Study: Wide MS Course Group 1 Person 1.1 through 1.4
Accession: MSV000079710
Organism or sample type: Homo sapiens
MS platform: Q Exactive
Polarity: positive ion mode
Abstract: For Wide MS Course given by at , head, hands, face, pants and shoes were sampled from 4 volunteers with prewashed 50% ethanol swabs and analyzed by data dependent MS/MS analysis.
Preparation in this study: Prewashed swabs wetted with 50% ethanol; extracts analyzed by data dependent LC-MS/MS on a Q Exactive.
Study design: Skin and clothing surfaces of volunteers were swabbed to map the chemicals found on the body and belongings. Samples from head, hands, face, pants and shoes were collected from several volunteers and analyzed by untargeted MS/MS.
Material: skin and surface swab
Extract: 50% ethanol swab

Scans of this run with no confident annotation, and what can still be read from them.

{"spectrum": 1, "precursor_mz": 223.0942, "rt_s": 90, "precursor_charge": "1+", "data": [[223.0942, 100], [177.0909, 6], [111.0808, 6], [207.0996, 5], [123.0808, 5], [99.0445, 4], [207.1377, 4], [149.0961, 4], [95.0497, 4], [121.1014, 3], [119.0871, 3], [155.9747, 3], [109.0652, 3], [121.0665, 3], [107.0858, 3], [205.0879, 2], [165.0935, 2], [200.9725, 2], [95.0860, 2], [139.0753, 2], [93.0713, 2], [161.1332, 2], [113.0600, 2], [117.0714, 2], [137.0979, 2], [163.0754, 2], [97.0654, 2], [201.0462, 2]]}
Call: Best ion formula, uncertain: C10H16NaO4+.

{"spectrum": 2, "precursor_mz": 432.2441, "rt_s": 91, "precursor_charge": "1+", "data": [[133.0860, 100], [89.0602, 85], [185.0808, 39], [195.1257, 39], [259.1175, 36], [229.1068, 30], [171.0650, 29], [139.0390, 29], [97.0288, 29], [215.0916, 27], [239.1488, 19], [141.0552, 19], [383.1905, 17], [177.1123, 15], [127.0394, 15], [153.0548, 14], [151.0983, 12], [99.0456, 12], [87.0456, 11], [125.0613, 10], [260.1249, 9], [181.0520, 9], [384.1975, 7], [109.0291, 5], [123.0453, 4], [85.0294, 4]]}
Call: Best ion formula, uncertain: C17H38NO11+. Another ion of the same compound would help confirm this.
Peak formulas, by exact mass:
- 85.0294 = C4H5O2+
- 89.0602 = C4H9O2+
- 97.0288 = C5H5O2+
- 109.0291 = C6H5O2+
- 127.0394 = C6H7O3+
- 133.0860 = C6H13O3+
- 139.0390 = C7H7O3+
- 141.0552 = C7H9O3+
- 153.0548 = C8H9O3+
- 171.0650 = C8H11O4+
- 177.1123 = C8H17O4+
- 185.0808 = C9H13O4+
- 195.1257 = C11H17NO2+•
- 215.0916 = C10H15O5+
- 229.1068 = C11H17O5+
- 239.1488 = C10H23O6+
- 383.1905 = C16H31O10+

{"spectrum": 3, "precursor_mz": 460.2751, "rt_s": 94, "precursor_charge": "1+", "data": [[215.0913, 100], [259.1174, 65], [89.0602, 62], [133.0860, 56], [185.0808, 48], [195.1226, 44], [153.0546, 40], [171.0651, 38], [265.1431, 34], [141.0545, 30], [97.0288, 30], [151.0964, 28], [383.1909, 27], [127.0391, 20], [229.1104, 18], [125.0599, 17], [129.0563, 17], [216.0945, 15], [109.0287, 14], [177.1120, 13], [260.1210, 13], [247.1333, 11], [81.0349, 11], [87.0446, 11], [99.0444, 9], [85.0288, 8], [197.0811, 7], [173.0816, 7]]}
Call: Candidate ion formulas, none certain: C19H42NO11+ (84% of fragment height). By mass alone: 153.0546 C8H9O3+, 141.0545 C7H9O3+, 133.0860 C6H13O3+, 127.0391 C6H7O3+, 125.0599 C7H9O2+, 109.0287 C6H5O2+, 99.0444 C5H7O2+, 97.0288 C5H5O2+, 89.0602 C4H9O2+, 87.0446 C4H7O2+, 85.0288 C4H5O2+. Commonly read as 133.0860 (polyethylene glycol unit), 89.0602 (polyethylene glycol unit), though other structures fit.

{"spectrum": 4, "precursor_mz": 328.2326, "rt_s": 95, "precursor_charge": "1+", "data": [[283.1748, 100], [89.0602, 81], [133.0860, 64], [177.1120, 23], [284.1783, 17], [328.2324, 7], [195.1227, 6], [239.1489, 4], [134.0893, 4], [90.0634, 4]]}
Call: Tentatively CCOCCOCCOCCOCCOCCOCCO (C14H30O7, [M+NH4]+).
Peak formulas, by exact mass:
- 89.0602 = C4H9O2+
- 133.0860 = C6H13O3+
- 177.1120 = C8H17O4+
- 195.1227 = C8H19O5+
- 239.1489 = C10H23O6+
- 283.1748 = C12H27O7+
- 328.2324 = precursor
Candidates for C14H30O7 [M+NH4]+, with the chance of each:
- 0.62 CCOCCOCCOCCOCCOCCOCCO
- 0.38 not listed

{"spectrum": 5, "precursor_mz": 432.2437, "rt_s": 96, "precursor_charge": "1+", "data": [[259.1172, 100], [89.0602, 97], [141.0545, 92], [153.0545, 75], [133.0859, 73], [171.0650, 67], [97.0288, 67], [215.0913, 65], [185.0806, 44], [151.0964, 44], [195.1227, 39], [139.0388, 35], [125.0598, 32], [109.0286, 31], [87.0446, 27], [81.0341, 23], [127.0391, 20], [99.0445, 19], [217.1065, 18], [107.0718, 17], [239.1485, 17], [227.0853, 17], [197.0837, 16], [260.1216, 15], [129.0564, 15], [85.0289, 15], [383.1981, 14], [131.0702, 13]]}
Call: Best ion formula, uncertain: C17H38NO11+. Another ion of the same compound would help confirm this.
Peak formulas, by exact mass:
- 81.0341 = C5H5O+
- 85.0289 = C4H5O2+
- 87.0446 = C4H7O2+
- 89.0602 = C4H9O2+
- 97.0288 = C5H5O2+
- 99.0445 = C5H7O2+
- 109.0286 = C6H5O2+
- 125.0598 = C7H9O2+
- 127.0391 = C6H7O3+
- 131.0702 = C6H11O3+
- 133.0859 = C6H13O3+
- 139.0388 = C7H7O3+
- 141.0545 = C7H9O3+
- 151.0964 = C6H15O4+
- 153.0545 = C8H9O3+
- 171.0650 = C8H11O4+
- 185.0806 = C9H13O4+
- 195.1227 = C8H19O5+
- 197.0837 = C13H11NO+•
- 215.0913 = C10H15O5+
- 217.1065 = C10H17O5+
- 239.1485 = C10H23O6+

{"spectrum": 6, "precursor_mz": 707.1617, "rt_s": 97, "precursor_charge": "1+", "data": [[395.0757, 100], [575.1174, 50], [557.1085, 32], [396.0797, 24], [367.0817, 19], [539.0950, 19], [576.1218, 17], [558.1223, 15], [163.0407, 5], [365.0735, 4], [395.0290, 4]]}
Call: Best ion formula, uncertain: C35H31O16+.
Peak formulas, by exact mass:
- 367.0817 = C20H15O7+
- 395.0757 = C21H15O8+
- 557.1085 = C30H21O11+
- 575.1174 = C30H23O12+

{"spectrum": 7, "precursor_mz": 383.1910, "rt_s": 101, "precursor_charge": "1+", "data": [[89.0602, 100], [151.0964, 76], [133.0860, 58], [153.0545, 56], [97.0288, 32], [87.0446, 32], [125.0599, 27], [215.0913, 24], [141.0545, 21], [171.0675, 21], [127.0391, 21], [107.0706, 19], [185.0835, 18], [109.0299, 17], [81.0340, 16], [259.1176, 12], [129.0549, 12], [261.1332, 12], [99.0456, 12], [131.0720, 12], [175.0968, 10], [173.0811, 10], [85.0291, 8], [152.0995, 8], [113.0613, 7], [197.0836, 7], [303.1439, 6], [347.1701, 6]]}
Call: C16H31O10+; most likely C16H30O10 as [M+H]+. No structure assigned.
Peak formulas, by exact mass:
- 81.0340 = C5H5O+
- 85.0291 = C4H5O2+
- 87.0446 = C4H7O2+
- 89.0602 = C4H9O2+
- 97.0288 = C5H5O2+
- 107.0706 = C4H11O3+
- 125.0599 = C7H9O2+
- 127.0391 = C6H7O3+
- 129.0549 = C6H9O3+
- 133.0860 = C6H13O3+
- 141.0545 = C7H9O3+
- 151.0964 = C6H15O4+
- 153.0545 = C8H9O3+
- 173.0811 = C8H13O4+
- 175.0968 = C8H15O4+
- 261.1332 = C12H21O6+
- 303.1439 = C14H23O7+
- 347.1701 = C16H27O8+

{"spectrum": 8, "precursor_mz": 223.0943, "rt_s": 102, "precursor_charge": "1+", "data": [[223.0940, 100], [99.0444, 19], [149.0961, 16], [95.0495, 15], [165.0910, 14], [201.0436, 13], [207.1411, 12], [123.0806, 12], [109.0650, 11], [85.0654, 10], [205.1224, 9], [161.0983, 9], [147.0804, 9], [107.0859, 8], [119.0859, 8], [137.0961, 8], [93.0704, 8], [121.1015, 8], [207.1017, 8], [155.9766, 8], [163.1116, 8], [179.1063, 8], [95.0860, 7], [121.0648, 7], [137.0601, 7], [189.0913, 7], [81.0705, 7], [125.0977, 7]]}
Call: C10H16NaO4+; most likely C10H16O4 as [M+Na]+. No structure assigned.
Peak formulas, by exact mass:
- 81.0705 = C6H9+
- 85.0654 = C5H9O+
- 93.0704 = C7H9+
- 95.0495 = C6H7O+
- 95.0860 = C7H11+
- 99.0444 = C5H7O2+
- 107.0859 = C8H11+
- 109.0650 = C7H9O+
- 119.0859 = C9H11+
- 121.0648 = C8H9O+
- 121.1015 = C9H13+
- 123.0806 = C8H11O+
- 137.0601 = C8H9O2+
- 137.0961 = C9H13O+
- 147.0804 = C10H11O+
- 149.0961 = C10H13O+
- 165.0910 = C10H13O2+
- 223.0940 = precursor

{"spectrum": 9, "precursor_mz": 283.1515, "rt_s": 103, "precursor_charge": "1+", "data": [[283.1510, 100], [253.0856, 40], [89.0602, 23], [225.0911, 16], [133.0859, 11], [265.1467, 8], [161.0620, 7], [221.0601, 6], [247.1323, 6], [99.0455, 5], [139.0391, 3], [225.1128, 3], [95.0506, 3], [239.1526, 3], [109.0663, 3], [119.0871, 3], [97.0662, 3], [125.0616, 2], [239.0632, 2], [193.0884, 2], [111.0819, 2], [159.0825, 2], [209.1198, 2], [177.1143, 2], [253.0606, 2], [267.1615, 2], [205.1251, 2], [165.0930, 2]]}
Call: Best ion formula, uncertain: C13H24NaO5+. This spectrum alone may not be enough to confirm it.

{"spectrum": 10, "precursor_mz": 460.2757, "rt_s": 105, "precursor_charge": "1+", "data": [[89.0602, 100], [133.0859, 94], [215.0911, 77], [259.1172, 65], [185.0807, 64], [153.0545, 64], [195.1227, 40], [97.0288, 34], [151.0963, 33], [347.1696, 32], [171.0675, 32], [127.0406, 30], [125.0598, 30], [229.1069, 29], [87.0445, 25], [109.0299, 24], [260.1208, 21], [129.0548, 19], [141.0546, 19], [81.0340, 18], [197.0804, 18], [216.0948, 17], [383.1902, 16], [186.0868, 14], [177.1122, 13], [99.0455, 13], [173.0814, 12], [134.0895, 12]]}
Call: C20H38N5O7+; most likely C20H37N5O7 as [M+H]+. No structure assigned. This scan alone may not settle the call.
Peak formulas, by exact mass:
- 81.0340 = C5H5O+
- 87.0445 = C4H7O2+
- 89.0602 = C4H9O2+
- 97.0288 = C5H5O2+
- 125.0598 = C7H9O2+
- 129.0548 = C6H9O3+
- 133.0859 = C6H13O3+
- 141.0546 = C7H9O3+
- 151.0963 = C6H15O4+
- 153.0545 = C8H9O3+
- 171.0675 = C9H7N4+
- 173.0814 = C8H13O4+
- 177.1122 = C8H17O4+
- 185.0807 = C9H13O4+
- 195.1227 = C8H19O5+
- 197.0804 = C10H13O4+
- 215.0911 = C10H15O5+
- 229.1069 = C11H17O5+
- 259.1172 = C12H19O6+
- 347.1696 = C14H25N3O7+•

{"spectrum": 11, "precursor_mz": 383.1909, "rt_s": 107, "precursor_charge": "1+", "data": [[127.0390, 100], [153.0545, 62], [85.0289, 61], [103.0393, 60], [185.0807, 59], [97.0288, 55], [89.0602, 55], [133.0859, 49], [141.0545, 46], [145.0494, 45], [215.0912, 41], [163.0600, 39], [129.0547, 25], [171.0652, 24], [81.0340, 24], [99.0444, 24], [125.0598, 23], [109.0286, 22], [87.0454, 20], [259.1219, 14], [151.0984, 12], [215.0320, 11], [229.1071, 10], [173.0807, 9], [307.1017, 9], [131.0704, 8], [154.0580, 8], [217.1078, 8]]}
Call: C16H31O10+; most likely C16H30O10 as [M+H]+. No structure assigned.
Peak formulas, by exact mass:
- 81.0340 = C5H5O+
- 85.0289 = C4H5O2+
- 89.0602 = C4H9O2+
- 97.0288 = C5H5O2+
- 99.0444 = C5H7O2+
- 103.0393 = C4H7O3+
- 109.0286 = C6H5O2+
- 125.0598 = C7H9O2+
- 127.0390 = C6H7O3+
- 129.0547 = C6H9O3+
- 131.0704 = C6H11O3+
- 133.0859 = C6H13O3+
- 141.0545 = C7H9O3+
- 145.0494 = C6H9O4+
- 153.0545 = C8H9O3+
- 163.0600 = C6H11O5+
- 171.0652 = C8H11O4+
- 173.0807 = C8H13O4+
- 185.0807 = C9H13O4+
- 217.1078 = C10H17O5+

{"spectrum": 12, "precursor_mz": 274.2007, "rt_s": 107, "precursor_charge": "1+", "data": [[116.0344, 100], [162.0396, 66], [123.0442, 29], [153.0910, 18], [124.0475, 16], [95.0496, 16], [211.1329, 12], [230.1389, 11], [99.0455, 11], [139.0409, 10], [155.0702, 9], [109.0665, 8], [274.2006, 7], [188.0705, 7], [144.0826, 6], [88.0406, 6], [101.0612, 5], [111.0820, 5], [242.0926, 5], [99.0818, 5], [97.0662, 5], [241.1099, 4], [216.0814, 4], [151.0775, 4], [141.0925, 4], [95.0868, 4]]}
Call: Best ion formula, uncertain: C14H28NO4+. This scan alone may not settle the call.
Peak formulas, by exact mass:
- 95.0496 = C6H7O+
- 123.0442 = C7H7O2+
- 211.1329 = C12H19O3+
- 230.1389 = C11H20NO4+
- 274.2006 = precursor

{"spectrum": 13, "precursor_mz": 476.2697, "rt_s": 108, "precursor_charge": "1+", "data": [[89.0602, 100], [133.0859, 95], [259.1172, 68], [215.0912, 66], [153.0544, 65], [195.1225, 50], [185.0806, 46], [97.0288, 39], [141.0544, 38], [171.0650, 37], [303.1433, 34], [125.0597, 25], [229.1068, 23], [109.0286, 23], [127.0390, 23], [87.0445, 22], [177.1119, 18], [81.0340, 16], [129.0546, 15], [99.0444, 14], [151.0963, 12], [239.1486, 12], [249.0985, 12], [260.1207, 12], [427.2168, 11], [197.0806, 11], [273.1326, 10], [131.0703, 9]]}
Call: C19H42NO12+; most likely C19H38O12 as [M+NH4]+. No structure assigned.
Peak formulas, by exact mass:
- 81.0340 = C5H5O+
- 87.0445 = C4H7O2+
- 89.0602 = C4H9O2+
- 97.0288 = C5H5O2+
- 99.0444 = C5H7O2+
- 109.0286 = C6H5O2+
- 125.0597 = C7H9O2+
- 127.0390 = C6H7O3+
- 129.0546 = C6H9O3+
- 131.0703 = C6H11O3+
- 133.0859 = C6H13O3+
- 141.0544 = C7H9O3+
- 151.0963 = C6H15O4+
- 153.0544 = C8H9O3+
- 171.0650 = C8H11O4+
- 177.1119 = C8H17O4+
- 185.0806 = C9H13O4+
- 195.1225 = C8H19O5+
- 197.0806 = C10H13O4+
- 215.0912 = C10H15O5+
- 229.1068 = C11H17O5+
- 239.1486 = C10H23O6+
- 259.1172 = C12H19O6+
- 427.2168 = C18H35O11+

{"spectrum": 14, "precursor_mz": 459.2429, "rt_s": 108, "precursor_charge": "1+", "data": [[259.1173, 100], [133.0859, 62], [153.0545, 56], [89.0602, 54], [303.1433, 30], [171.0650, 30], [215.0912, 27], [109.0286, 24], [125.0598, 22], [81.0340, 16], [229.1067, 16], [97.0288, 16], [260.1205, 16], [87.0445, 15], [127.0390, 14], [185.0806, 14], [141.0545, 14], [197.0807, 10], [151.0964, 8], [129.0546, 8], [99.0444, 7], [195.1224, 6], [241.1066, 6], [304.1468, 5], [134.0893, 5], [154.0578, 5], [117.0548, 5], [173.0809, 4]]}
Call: Best ion formula, uncertain: C19H39O12+. Another ion of the same compound would help confirm this.
Peak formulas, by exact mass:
- 81.0340 = C5H5O+
- 87.0445 = C4H7O2+
- 89.0602 = C4H9O2+
- 97.0288 = C5H5O2+
- 99.0444 = C5H7O2+
- 109.0286 = C6H5O2+
- 117.0548 = C5H9O3+
- 125.0598 = C7H9O2+
- 127.0390 = C6H7O3+
- 129.0546 = C6H9O3+
- 133.0859 = C6H13O3+
- 141.0545 = C7H9O3+
- 151.0964 = C6H15O4+
- 153.0545 = C8H9O3+
- 171.0650 = C8H11O4+
- 173.0809 = C8H13O4+
- 185.0806 = C9H13O4+
- 195.1224 = C8H19O5+
- 197.0807 = C10H13O4+
- 215.0912 = C10H15O5+
- 229.1067 = C11H17O5+
- 241.1066 = C12H17O5+

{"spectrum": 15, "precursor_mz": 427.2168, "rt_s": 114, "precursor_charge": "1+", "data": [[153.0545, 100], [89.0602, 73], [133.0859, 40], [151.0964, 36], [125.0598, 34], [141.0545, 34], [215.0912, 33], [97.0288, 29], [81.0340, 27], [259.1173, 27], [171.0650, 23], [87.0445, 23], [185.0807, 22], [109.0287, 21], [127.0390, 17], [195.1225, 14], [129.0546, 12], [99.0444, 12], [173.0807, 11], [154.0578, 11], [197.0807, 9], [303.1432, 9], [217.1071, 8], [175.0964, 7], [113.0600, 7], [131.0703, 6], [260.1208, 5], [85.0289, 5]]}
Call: C18H35O11+; most likely C18H34O11 as [M+H]+. No structure assigned.
Peak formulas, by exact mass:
- 81.0340 = C5H5O+
- 85.0289 = C4H5O2+
- 87.0445 = C4H7O2+
- 89.0602 = C4H9O2+
- 97.0288 = C5H5O2+
- 99.0444 = C5H7O2+
- 109.0287 = C6H5O2+
- 113.0600 = C6H9O2+
- 125.0598 = C7H9O2+
- 127.0390 = C6H7O3+
- 129.0546 = C6H9O3+
- 131.0703 = C6H11O3+
- 133.0859 = C6H13O3+
- 141.0545 = C7H9O3+
- 151.0964 = C6H15O4+
- 153.0545 = C8H9O3+
- 171.0650 = C8H11O4+
- 173.0807 = C8H13O4+
- 175.0964 = C8H15O4+
- 185.0807 = C9H13O4+
- 195.1225 = C8H19O5+
- 197.0807 = C10H13O4+
- 215.0912 = C10H15O5+
- 217.1071 = C10H17O5+

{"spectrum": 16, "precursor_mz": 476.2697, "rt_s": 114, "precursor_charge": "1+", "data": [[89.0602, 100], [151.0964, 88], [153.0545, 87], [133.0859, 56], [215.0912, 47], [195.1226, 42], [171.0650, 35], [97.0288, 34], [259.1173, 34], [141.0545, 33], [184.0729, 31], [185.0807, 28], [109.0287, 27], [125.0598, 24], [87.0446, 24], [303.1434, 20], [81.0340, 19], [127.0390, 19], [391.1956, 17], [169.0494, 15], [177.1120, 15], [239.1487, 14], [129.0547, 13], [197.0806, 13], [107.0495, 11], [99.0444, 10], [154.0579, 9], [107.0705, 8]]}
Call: By mass alone: 141.0545 C7H9O3+, 133.0859 C6H13O3+, 129.0547 C6H9O3+, 127.0390 C6H7O3+, 125.0598 C7H9O2+, 109.0287 C6H5O2+, 107.0705 C4H11O3+, 107.0495 C7H7O+, 99.0444 C5H7O2+, 97.0288 C5H5O2+, 89.0602 C4H9O2+, 87.0446 C4H7O2+, 81.0340 C5H5O+. Commonly read as 133.0859 (polyethylene glycol unit), 89.0602 (polyethylene glycol unit), though other structures fit.

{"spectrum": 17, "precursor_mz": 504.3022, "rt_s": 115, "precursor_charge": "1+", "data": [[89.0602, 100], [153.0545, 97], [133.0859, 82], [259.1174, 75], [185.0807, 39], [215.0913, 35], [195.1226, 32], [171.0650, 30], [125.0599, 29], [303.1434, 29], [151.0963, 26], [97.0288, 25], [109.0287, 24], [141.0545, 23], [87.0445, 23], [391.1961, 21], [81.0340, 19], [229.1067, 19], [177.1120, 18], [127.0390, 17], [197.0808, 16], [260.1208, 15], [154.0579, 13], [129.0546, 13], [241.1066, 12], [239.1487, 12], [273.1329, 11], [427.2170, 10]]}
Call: C21H46NO12+; most likely C21H42O12 as [M+NH4]+. No structure assigned.
Peak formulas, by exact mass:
- 81.0340 = C5H5O+
- 87.0445 = C4H7O2+
- 89.0602 = C4H9O2+
- 97.0288 = C5H5O2+
- 109.0287 = C6H5O2+
- 125.0599 = C7H9O2+
- 127.0390 = C6H7O3+
- 129.0546 = C6H9O3+
- 133.0859 = C6H13O3+
- 141.0545 = C7H9O3+
- 151.0963 = C6H15O4+
- 153.0545 = C8H9O3+
- 171.0650 = C8H11O4+
- 177.1120 = C8H17O4+
- 185.0807 = C9H13O4+
- 195.1226 = C8H19O5+
- 197.0808 = C10H13O4+
- 215.0913 = C10H15O5+
- 229.1067 = C11H17O5+
- 239.1487 = C10H23O6+
- 241.1066 = C12H17O5+
- 259.1174 = C12H19O6+
- 273.1329 = C13H21O6+
- 391.1961 = C18H31O9+
- 427.2170 = C18H35O11+

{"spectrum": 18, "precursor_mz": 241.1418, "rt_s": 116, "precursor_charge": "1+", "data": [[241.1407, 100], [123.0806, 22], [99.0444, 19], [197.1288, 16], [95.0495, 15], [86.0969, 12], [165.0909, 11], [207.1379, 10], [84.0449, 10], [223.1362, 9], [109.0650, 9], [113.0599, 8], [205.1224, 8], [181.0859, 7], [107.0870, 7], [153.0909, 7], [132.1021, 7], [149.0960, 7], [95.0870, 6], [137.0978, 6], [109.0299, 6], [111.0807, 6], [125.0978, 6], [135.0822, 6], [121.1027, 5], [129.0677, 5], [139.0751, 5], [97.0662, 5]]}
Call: By mass alone: 149.0960 C10H13O+, 132.1021 C6H14NO2+, 123.0806 C8H11O+, 113.0599 C6H9O2+, 111.0807 C7H11O+, 109.0650 C7H9O+, 99.0444 C5H7O2+, 86.0969 C5H12N+. Commonly read as 86.0969 (leucine or isoleucine immonium), though other structures fit.

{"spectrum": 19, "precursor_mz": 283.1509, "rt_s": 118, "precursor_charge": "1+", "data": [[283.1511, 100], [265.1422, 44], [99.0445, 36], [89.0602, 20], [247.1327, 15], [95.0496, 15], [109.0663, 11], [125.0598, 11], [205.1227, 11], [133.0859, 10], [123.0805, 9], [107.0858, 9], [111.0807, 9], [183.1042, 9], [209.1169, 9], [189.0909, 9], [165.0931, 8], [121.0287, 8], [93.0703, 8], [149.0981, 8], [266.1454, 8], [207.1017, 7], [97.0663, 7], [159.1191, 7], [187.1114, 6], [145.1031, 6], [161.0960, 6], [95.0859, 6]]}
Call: C13H24NaO5+; most likely C13H24O5 as [M+Na]+. No structure assigned. This scan alone may not settle the call.
Peak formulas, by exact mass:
- 89.0602 = C4H9O2+
- 93.0703 = C7H9+
- 95.0496 = C6H7O+
- 95.0859 = C7H11+
- 99.0445 = C5H7O2+
- 107.0858 = C8H11+
- 111.0807 = C7H11O+
- 121.0287 = C7H5O2+
- 123.0805 = C8H11O+
- 125.0598 = C7H9O2+
- 133.0859 = C6H13O3+
- 161.0960 = C11H13O+
- 187.1114 = C13H15O+
- 205.1227 = C13H17O2+
- 209.1169 = C12H17O3+
- 265.1422 = C13H22NaO4+
- 283.1511 = precursor
